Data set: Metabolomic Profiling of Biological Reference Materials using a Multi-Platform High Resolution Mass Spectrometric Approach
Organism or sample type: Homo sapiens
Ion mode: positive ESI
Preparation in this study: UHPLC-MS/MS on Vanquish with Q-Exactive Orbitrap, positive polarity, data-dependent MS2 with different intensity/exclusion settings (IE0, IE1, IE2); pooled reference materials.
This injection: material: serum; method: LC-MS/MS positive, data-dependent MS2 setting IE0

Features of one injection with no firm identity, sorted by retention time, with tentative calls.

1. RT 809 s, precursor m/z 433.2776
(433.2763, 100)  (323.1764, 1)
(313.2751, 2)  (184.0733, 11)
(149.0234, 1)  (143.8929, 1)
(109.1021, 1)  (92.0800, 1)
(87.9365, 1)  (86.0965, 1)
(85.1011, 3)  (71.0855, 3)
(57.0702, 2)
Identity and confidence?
Fragments with one fitting formula: 86.0965 C5H12N+, 85.1011 C6H13+, 71.0855 C5H11+, 57.0702 C4H9+.

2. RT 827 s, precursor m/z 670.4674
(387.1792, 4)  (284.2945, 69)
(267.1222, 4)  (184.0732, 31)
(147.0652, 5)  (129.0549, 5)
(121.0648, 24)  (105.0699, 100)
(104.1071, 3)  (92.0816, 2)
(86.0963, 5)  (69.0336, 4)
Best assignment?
Tentative formulas, best first: C40H64NO7+ (87% of fragment height). Top candidate: [M+H]+ of C40H63NO7. Assuming C40H64NO7+: assigned ions: 284.2945 C18H38NO+, 147.0652 C6H11O4+, 129.0549 C6H9O3+, 121.0648 C8H9O+, 105.0699 C8H9+, 86.0963 C5H12N+.

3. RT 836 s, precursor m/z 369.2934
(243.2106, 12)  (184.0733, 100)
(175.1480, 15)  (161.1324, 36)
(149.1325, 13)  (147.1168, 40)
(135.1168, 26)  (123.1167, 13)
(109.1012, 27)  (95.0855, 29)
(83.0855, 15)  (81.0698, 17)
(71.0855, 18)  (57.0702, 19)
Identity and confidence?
Fragments with one fitting formula: 161.1324 C12H17+, 149.1325 C11H17+, 147.1168 C11H15+, 135.1168 C10H15+, 123.1167 C9H15+, 109.1012 C8H13+, 95.0855 C7H11+, 83.0855 C6H11+, 81.0698 C6H9+, 71.0855 C5H11+, 57.0702 C4H9+.

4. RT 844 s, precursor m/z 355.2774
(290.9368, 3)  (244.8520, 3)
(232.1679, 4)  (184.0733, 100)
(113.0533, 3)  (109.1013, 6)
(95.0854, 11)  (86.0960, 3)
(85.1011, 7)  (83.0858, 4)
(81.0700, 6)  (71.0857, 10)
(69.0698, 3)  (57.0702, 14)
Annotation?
Fragments with one fitting formula: 109.1013 C8H13+, 95.0854 C7H11+, 85.1011 C6H13+, 81.0700 C6H9+, 71.0857 C5H11+, 57.0702 C4H9+.

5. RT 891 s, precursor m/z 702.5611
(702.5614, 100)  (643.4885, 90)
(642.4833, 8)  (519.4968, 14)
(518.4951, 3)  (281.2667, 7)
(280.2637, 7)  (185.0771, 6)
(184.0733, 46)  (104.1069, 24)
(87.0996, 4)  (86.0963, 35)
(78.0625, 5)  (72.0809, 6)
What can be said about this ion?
Best ion formula, uncertain: C39H78N2O6P+. The selected precursor is its M+1 isotope peak.

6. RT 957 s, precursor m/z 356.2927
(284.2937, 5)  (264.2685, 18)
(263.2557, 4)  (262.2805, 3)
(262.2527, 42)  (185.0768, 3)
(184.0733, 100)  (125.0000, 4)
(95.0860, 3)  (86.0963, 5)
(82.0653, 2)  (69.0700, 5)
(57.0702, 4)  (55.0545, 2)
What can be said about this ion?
Fragments with one fitting formula: 86.0963 C5H12N+, 69.0700 C5H9+.

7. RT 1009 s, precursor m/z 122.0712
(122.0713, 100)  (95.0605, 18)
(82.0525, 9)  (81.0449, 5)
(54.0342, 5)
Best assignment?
Likely formula C6H7N3 ([M+H]+, ion C6H8N3+).
Candidates for C6H9N3O [M+H-H2O]+, with the chance of each: 4-Amino-5-hydroxymethyl-2-methylpyrimidine, Cc1ncc(CO)c(=N)[nH]1: 12% | something else: 88%
Fragment ions: 54.0342 = C3H4N+ | 81.0449 = C4H5N2+ | 95.0605 = C5H7N2+ | 122.0713 = C6H8N3+ (precursor)

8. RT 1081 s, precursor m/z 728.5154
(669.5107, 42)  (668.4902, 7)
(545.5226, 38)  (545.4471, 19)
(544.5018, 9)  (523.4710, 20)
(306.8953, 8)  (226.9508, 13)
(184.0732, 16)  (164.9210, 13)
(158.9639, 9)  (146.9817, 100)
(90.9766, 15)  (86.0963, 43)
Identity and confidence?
Likely formula C38H76NO8P ([M+Na]+, ion C38H76NNaO8P+). Likely class: Glycerophospholipids.
Fragment ions: 86.0963 = C5H12N+ | 146.9817 = C2H5NaO4P+ | 669.5107 = C38H72NO6P+•

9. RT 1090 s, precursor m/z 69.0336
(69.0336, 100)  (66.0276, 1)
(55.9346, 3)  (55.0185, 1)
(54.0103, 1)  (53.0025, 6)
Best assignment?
Best ion formula, uncertain: C4H5O+. Possibly formed in the source.
Fragment ions: 53.0025 = C3HO+ | 55.0185 = C3H3O+ | 69.0336 = C4H5O+ (precursor)
